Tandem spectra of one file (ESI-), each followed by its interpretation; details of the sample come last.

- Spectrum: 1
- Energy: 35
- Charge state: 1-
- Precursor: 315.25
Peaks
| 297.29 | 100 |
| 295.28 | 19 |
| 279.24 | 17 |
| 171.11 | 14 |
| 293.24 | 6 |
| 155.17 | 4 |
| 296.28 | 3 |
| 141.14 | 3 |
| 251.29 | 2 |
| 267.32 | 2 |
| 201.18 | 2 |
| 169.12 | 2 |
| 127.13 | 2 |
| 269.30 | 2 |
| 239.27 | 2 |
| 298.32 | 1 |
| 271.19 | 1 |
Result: Ion formula probably C18H35O4-. A better scan would help confirm this. RT 81.3 min.

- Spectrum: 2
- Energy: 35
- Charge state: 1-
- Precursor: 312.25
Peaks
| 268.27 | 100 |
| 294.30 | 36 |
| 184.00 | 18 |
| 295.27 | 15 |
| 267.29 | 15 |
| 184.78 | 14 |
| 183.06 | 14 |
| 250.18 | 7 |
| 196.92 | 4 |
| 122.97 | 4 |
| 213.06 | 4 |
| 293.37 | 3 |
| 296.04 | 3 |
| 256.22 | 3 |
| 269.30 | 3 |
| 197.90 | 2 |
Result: Ion formula probably C18H34NO3-. RT 99.4 min.

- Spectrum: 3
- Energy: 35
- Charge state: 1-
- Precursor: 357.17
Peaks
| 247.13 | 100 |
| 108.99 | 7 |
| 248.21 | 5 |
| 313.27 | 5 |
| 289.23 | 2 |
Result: Ion formula probably C21H25O5-. RT 82.3 min.

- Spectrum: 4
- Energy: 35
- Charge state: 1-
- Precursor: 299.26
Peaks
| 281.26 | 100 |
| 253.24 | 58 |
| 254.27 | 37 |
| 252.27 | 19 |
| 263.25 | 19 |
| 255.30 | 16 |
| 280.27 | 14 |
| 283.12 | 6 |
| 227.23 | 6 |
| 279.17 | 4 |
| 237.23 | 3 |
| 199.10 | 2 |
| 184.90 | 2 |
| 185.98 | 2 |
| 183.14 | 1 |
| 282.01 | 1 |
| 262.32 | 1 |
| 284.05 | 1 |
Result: Ion formula probably C18H35O3-. A better scan would help confirm this. RT 100.9 min.

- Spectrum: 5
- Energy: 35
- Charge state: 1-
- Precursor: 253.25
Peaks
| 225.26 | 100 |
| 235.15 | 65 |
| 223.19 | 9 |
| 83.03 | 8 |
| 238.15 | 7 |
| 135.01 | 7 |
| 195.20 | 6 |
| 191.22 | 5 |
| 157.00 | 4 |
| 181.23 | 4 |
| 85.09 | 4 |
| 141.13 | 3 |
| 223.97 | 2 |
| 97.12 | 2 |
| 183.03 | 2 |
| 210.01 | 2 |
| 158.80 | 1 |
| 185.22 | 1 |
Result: Ion formula probably C17H33O-. Another ion of the same compound would help confirm this. RT 100.1 min.

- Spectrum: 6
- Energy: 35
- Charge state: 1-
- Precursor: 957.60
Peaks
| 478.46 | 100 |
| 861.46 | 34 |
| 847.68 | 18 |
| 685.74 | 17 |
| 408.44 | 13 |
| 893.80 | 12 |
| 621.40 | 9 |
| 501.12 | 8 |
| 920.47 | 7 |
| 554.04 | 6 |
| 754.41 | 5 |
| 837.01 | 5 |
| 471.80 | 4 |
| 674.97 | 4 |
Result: Tentatively the lipid LPE 18:1 (C23H46NO7P, [2M-H]-). Another ion of the same compound would help confirm this. RT 88.1 min.

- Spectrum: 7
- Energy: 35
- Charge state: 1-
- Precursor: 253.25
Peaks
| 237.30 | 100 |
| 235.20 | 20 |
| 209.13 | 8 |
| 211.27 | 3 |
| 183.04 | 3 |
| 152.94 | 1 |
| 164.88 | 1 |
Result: Ion formula probably C17H33O-. Another ion of the same compound would help confirm this. RT 101.0 min.

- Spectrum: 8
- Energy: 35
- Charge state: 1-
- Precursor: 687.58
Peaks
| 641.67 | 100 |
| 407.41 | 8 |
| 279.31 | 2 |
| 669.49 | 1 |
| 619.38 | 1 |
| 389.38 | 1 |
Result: Reads as inorganic or metal-containing ion. A better scan would help confirm this. RT 102.4 min.

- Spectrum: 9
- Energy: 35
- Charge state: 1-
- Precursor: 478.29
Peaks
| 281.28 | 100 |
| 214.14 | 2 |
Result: Tentatively the lipid LPE 18:1 (C23H46NO7P, [M-H]-). A better scan would help confirm this. RT 86.3 min.

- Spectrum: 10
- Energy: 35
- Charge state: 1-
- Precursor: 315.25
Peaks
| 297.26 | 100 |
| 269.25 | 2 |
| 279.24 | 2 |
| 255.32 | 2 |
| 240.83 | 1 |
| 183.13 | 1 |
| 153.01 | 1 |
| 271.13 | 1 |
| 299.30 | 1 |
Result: Ion formula probably C18H35O4-. RT 101.0 min.

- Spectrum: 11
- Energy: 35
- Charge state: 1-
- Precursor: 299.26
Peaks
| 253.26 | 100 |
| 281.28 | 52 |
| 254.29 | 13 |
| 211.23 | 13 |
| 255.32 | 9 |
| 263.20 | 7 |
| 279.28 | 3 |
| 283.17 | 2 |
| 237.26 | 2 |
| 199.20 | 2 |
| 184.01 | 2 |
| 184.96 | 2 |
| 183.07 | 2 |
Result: Ion formula probably C18H35O3-. A better scan would help confirm this. RT 100.1 min.

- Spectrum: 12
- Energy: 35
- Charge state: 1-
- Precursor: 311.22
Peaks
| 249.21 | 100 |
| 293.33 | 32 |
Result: Ion formula probably C18H31O4-. A better scan would help confirm this. RT 85.7 min.

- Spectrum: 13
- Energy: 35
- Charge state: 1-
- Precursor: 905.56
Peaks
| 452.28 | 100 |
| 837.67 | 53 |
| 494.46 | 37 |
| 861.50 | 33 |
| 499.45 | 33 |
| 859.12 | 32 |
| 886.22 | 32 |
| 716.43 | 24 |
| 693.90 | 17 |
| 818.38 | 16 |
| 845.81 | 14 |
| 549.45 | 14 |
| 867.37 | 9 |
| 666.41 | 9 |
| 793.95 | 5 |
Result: Tentatively the lipid LPE 16:0 (C21H44NO7P, [2M-H]-). Another ion of the same compound would help confirm this. RT 85.6 min.

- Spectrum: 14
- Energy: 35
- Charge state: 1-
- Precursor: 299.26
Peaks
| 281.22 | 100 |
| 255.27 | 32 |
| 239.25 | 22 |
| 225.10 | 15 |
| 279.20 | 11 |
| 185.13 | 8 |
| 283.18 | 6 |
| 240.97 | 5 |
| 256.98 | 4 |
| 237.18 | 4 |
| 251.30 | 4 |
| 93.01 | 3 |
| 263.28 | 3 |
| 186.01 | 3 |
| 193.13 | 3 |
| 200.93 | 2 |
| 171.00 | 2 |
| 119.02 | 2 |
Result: Ion formula probably C18H35O3-. RT 102.2 min.

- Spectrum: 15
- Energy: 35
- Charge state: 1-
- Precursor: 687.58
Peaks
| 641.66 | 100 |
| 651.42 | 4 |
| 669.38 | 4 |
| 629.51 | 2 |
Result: Reads as inorganic or metal-containing ion. RT 103.9 min.

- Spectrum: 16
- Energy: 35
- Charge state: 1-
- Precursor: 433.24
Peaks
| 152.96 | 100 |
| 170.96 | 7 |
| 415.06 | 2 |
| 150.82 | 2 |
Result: Ion formula probably C21H38O7P-. A better scan would help confirm this. RT 87.2 min.

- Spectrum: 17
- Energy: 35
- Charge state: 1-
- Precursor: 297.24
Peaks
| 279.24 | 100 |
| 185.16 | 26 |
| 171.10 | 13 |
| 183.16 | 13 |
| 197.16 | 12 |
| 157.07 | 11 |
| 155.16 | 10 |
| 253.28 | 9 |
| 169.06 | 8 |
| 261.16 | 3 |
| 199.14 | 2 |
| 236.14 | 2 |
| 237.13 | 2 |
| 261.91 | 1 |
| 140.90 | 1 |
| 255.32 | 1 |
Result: Ion formula probably C18H33O3-. RT 90.9 min.

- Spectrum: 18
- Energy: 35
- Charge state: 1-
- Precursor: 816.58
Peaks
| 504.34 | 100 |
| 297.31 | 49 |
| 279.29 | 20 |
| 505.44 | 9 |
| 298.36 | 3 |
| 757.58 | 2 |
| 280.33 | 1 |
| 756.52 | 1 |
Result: Ion formula probably C44H83NO10P-. RT 89.3 min.

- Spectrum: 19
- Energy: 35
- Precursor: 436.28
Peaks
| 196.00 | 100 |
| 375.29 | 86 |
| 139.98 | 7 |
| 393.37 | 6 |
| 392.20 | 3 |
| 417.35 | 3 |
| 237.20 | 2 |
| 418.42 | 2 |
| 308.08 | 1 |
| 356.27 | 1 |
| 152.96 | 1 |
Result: Ion formula probably C21H43NO6P-. RT 92.4 min.

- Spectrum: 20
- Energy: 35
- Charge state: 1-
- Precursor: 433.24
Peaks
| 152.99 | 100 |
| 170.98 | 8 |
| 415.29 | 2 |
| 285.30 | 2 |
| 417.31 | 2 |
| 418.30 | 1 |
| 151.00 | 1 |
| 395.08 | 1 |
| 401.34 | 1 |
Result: Tentatively the lipid LPA 18:2 (C21H39O7P, [M-H]-). RT 86.9 min.

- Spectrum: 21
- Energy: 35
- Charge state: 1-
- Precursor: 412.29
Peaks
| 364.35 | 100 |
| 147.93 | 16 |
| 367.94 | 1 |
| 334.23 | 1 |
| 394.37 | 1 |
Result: Ion formula probably C23H42NO3S-. A better scan would help confirm this. RT 102.7 min.

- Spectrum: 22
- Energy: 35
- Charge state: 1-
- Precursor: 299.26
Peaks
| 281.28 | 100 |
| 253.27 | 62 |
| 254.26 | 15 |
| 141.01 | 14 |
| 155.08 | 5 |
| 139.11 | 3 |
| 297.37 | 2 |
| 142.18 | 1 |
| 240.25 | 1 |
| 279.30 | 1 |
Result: Ion formula probably C18H35O3-. RT 95.4 min.

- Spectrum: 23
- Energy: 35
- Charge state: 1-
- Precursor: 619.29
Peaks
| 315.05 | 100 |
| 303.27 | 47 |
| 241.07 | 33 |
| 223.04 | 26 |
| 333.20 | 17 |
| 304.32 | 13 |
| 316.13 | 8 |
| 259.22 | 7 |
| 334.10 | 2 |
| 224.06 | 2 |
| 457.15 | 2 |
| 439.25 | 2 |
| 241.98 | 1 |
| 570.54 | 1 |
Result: Tentatively the lipid LPI 20:4 (C29H49O12P, [M-H]-). RT 90.9 min.

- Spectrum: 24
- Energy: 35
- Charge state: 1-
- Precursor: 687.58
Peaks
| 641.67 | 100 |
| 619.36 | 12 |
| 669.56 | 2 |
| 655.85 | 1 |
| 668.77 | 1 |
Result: Reads as inorganic or metal-containing ion. RT 101.4 min.

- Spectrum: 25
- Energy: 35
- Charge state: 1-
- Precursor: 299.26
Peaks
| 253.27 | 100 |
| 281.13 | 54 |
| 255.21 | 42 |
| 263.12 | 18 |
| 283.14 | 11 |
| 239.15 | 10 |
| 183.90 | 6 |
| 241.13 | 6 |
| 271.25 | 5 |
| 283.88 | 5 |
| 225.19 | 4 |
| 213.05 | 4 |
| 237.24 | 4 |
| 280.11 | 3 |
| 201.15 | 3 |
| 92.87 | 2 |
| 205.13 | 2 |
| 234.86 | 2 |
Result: Ion formula probably C18H35O3-. RT 103.0 min.

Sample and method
Listed for the study as a whole: food metagenome, blank sample
Instrument: LTQ-FT (Thermo Fisher Scientific)
Sample: organism: food metagenome; food: Pork sausage Vienna
Study: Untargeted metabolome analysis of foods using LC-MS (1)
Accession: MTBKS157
